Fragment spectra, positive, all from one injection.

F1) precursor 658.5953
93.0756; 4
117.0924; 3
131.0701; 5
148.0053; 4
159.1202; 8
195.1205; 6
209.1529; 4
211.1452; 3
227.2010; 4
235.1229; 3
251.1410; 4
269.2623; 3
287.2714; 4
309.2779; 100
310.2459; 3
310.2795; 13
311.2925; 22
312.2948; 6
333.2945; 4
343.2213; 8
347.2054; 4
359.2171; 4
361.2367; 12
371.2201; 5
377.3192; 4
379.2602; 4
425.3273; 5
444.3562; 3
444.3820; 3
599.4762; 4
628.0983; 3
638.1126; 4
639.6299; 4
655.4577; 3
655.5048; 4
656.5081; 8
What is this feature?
Ranked ion formulas (unconfirmed): C39H80NO6+ (45% of fragment height). Top candidate: [M+NH4]+ of C39H76O6. Under C39H80NO6+: peaks explained: 311.2925 C20H39O2+, 309.2779 C20H37O2+, 287.2714 C21H35+, 227.2010 C14H27O2+, 209.1529 C13H21O2+, 131.0701 C6H11O3+. Observed at 691 s.

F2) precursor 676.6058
283.2610; 100 "C18H35O2+"
284.2659; 14
337.1052; 10
365.1356; 20
389.2266; 5
673.5000; 4
What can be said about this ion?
[M+NH4]+ of C39H78O7; probably CCCCCCCCCCCCCCCC(=O)OCCOCCOCCOCCOCCOCCCCCCCCCCCCC or a near isomer. Observed at 692 s.
Candidates for C39H78O7 [M+NH4]+, with the chance of each: CCCCCCCCCCCCCCCC(=O)OCCOCCOCCOCCOCCOCCCCCCCCCCCCC, p=0.71; none of these, p=0.29

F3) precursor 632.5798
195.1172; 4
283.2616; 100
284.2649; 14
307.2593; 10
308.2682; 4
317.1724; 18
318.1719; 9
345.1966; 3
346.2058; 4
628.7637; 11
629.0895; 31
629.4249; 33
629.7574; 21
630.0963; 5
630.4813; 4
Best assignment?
Ion formula probably C37H78NO6+. Observed at 692 s.

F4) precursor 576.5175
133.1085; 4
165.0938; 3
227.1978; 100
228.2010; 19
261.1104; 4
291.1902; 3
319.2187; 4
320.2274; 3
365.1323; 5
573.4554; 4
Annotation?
Ion formula C33H70NO6+; adduct and structure open. This scan alone may not settle the call. Some main peaks are unassigned, so the spectrum may be mixed. Observed at 693 s.

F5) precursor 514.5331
89.0709; 12
111.0412; 7
133.0855; 7
140.0702; 6
187.1453; 9
212.2268; 8
227.1943; 7
240.2670; 58 "C16H34N+"
241.2738; 10
259.1122; 8
269.3036; 6
322.2064; 9
422.4714; 62 "C29H60N+ (loss of C7H8)"
423.4744; 19
445.2271; 5
447.0568; 6
511.4046; 7
514.5327; 100 "C36H68N+ precursor"
What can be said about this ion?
Ion formula probably C36H68N+. This scan alone may not settle the call. Observed at 695 s.
Candidates for C36H68N [M]+, with the chance of each: benzyl-methyl-di(tetradecyl)azanium, CCCCCCCCCCCCCC[N+](C)(CCCCCCCCCCCCCC)Cc1ccccc1, p=0.25; none of these, p=0.75

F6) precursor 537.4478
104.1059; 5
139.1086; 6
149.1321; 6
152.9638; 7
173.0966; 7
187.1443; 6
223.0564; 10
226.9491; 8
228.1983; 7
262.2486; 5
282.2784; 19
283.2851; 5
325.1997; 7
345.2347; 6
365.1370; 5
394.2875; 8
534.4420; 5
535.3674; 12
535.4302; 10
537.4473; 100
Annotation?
Ion formula C31H62NaO5+; adduct and structure open. This ion alone may not settle the call. Observed at 695 s.

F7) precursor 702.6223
309.2772; 100 "C20H37O2+"
310.2814; 26
311.2921; 15 "C20H39O2+"
699.5168; 5
Which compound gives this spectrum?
Ion formula probably C41H84NO7+. Observed at 697 s.

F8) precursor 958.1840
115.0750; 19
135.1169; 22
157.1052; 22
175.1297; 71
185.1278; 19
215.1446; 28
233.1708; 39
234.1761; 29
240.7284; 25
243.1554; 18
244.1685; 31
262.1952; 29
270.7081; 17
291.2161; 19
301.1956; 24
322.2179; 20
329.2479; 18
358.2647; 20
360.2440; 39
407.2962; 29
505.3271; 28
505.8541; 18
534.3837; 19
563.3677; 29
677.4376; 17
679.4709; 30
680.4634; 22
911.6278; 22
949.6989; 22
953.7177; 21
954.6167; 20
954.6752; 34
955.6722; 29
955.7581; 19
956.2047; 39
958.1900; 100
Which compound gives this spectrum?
Fragments with one fitting formula: 135.1169 C10H15+, 115.0750 C6H11O2+. Observed at 699 s.

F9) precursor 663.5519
89.0603; 2
155.1016; 2
197.0741; 2
201.1621; 2
209.1175; 4 "C12H17O3+"
209.1891; 2
219.8262; 2
227.1998; 41 "C14H27O2+"
228.2044; 8
261.1837; 2 "C17H25O2+"
301.1839; 2
309.2780; 4 "C20H37O2+"
310.2846; 4
311.2911; 14
312.2924; 6
363.2570; 2
364.2755; 2
365.1402; 6
375.2515; 3
385.3470; 2
392.3061; 2
397.3868; 2
409.3655; 2 "C26H49O3+"
411.2995; 2
448.9168; 2
465.2937; 2
497.3494; 2
551.4994; 2
625.4876; 2
641.4220; 3
647.5528; 2
660.5194; 5
661.4710; 3
661.5166; 6
661.9443; 3
663.5501; 100 "C41H75O6+ precursor"
Identity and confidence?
Ion formula probably C41H75O6+. This scan alone may not settle the call. Observed at 702 s.

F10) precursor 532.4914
91.0536; 6 "C7H7+"
158.9607; 4
176.0808; 4
191.0576; 4
200.9462; 4
217.1208; 4
227.1996; 100 "C14H27O2+"
227.2459; 7
228.2018; 16
229.2061; 4
246.1578; 5
257.9904; 3
262.2506; 14
269.2461; 6 "C17H33O2+"
273.0064; 3
280.2585; 5
530.3600; 5
530.4120; 4
Best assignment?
Ion C31H66NO5+, likely [M+NH4]+ of C31H62O5; structure open. This scan alone may not settle the call. Observed at 703 s.
Candidates for C31H62O5 [M+NH4]+, with the chance of each: 2-[2-(2-tridecoxyethoxy)ethoxy]ethyl dodecanoate, CCCCCCCCCCCCCOCCOCCOCCOC(=O)CCCCCCCCCCC, p=0.44; none of these, p=0.56

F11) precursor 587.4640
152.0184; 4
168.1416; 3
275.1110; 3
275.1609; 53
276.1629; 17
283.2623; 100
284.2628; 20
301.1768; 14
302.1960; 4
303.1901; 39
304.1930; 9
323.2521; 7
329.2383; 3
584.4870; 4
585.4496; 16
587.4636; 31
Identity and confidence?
Ion formula C37H63O5+; adduct and structure open. This scan alone may not settle the call. Observed at 705 s.

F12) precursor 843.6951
135.1196; 3
227.1181; 4
278.2504; 4
280.2599; 3
316.2818; 3
365.1333; 3
433.3419; 100 "C29H46NaO+"
434.3460; 38
435.3491; 7
451.3526; 44 "C29H48NaO2+"
452.3624; 13
662.6149; 4
664.6213; 7
682.6453; 5
841.5887; 4
841.6365; 4
841.6741; 5
843.7037; 4 "C58H92NaO2+ precursor"
Which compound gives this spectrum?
Ion formula probably C58H92NaO2+. Observed at 706 s.

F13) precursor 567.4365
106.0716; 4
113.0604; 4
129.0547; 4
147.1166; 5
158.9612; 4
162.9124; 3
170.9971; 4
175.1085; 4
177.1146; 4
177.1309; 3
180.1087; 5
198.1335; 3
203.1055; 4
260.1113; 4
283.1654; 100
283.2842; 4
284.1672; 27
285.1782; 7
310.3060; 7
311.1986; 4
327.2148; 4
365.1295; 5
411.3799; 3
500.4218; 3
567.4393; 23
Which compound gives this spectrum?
Ion formula probably C37H59O4+. This scan alone may not settle the call. Some main peaks are unassigned, so the spectrum may be mixed. Observed at 706 s.

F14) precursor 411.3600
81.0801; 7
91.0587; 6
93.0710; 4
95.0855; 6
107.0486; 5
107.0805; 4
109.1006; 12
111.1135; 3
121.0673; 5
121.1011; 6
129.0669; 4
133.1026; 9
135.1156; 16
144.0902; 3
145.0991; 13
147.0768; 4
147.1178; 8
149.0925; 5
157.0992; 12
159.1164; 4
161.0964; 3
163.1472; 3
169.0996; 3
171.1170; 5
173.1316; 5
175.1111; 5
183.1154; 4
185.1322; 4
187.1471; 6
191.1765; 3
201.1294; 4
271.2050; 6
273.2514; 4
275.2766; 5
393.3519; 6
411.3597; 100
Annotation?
Ion formula C29H47O+; adduct and structure open. Observed at 708 s.

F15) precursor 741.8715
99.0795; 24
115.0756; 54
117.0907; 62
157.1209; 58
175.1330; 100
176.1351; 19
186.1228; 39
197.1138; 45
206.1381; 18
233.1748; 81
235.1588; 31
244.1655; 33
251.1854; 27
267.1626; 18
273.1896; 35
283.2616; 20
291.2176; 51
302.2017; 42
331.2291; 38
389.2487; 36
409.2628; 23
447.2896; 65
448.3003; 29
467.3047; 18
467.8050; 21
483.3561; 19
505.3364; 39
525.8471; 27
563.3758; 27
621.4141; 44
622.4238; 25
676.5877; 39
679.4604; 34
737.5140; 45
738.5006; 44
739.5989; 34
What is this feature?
Fragments with one fitting formula: 117.0907 C6H13O2+, 115.0756 C6H11O2+. Observed at 708 s.

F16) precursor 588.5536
109.0658; 3
159.1161; 3
204.1419; 3
227.1777; 4 "C17H23+"
275.1591; 19
283.2625; 100 "C18H35O2+"
284.2635; 30
301.1769; 4
303.1903; 21
585.4484; 4
586.4556; 3
Which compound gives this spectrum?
Ion C35H74NO5+, likely [M+NH4]+ of C35H70O5; structure open. Observed at 709 s.
Candidates for C35H70O5 [M+NH4]+, with the chance of each: 2-[2-(2-tridecoxyethoxy)ethoxy]ethyl hexadecanoate, CCCCCCCCCCCCCCCC(=O)OCCOCCOCCOCCCCCCCCCCCCC, p=0.52; none of these, p=0.48

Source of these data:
Organism or sample type: Homo sapiens
MS platform: maXis
Study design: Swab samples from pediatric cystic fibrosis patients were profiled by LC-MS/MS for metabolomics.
Clinical group: pediatric cystic fibrosis
Method: maXis LC-MS/MS
Data set: Pediatric CF samples
MassIVE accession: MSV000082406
